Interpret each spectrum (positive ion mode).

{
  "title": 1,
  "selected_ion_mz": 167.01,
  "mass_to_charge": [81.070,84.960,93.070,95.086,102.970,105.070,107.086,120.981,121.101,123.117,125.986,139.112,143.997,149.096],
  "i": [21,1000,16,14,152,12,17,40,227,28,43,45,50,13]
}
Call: Reads as calcium adduct ion (CaC3H8N2O2Na+). Observed at 412 s.

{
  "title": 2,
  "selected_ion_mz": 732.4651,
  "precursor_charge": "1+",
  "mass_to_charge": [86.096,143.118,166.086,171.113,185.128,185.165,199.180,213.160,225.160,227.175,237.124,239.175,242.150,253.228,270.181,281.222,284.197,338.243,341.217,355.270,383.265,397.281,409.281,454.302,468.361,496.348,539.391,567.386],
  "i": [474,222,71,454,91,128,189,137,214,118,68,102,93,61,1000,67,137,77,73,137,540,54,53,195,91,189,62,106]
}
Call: By mass alone: 143.118 C7H15N2O+, 86.096 C5H12N+. Observed at 412 s.

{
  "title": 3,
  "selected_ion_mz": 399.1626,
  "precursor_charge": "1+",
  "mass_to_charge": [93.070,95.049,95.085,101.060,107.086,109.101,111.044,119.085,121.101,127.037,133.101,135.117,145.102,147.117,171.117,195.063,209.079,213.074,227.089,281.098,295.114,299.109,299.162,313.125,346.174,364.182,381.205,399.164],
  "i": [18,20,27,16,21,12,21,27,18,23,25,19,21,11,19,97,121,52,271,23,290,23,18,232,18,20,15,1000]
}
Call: By mass alone: 171.117 C13H15+, 145.102 C11H13+, 135.117 C10H15+, 133.101 C10H13+, 121.101 C9H13+, 119.085 C9H11+, 107.086 C8H11+, 101.060 C5H9O2+, 95.085 C7H11+, 95.049 C6H7O+, 93.070 C7H9+. Observed at 417 s.

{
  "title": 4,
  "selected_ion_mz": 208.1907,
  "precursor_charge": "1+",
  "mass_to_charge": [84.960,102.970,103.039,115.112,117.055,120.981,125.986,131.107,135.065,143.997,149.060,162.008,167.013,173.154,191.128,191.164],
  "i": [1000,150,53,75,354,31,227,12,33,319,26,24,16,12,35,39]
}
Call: No annotation. Observed at 414 s.

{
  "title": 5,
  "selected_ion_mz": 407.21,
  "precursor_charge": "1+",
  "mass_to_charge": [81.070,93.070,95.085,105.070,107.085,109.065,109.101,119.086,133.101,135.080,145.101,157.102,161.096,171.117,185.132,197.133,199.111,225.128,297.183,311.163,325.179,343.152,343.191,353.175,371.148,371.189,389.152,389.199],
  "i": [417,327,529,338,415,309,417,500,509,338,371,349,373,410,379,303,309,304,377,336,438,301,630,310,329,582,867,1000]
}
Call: By mass alone: 171.117 C13H15+, 157.102 C12H13+, 145.101 C11H13+, 133.101 C10H13+, 119.086 C9H11+, 109.101 C8H13+, 109.065 C7H9O+, 107.085 C8H11+, 105.070 C8H9+, 95.085 C7H11+, 93.070 C7H9+, 81.070 C6H9+. Observed at 415 s.

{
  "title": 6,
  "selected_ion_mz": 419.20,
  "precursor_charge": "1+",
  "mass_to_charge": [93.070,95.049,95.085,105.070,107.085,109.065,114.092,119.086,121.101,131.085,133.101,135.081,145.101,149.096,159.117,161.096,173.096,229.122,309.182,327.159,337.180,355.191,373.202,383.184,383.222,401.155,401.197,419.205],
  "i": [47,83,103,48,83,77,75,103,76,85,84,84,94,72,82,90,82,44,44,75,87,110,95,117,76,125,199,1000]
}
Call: By mass alone: 159.117 C12H15+, 149.096 C10H13O+, 145.101 C11H13+, 135.081 C9H11O+, 133.101 C10H13+, 131.085 C10H11+, 121.101 C9H13+, 119.086 C9H11+, 114.092 C6H12NO+, 107.085 C8H11+, 105.070 C8H9+, 95.085 C7H11+, 95.049 C6H7O+, 93.070 C7H9+. Observed at 413 s.

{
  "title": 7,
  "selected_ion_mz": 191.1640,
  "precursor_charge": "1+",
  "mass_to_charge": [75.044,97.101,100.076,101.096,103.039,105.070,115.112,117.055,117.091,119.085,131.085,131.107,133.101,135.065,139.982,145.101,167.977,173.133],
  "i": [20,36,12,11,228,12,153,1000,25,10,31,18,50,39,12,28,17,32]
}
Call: By mass alone: 115.112 C7H15O+. Observed at 414 s.

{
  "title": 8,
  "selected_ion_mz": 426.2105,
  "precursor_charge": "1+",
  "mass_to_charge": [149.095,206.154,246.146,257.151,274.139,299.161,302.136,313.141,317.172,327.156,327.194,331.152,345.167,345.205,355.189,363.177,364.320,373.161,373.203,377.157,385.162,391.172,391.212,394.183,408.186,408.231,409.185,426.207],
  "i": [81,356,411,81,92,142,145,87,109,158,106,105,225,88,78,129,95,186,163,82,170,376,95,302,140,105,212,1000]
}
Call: Not annotated. Observed at 417 s.

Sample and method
Source given for the study: environmental samples
Acquired on: Q Exactive
Study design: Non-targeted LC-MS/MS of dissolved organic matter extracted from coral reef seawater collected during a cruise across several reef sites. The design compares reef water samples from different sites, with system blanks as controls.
Extract: PPL solid phase extraction
Setting: coral reef
Material: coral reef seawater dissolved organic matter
Title: Coral Reef DOM - HRAMP
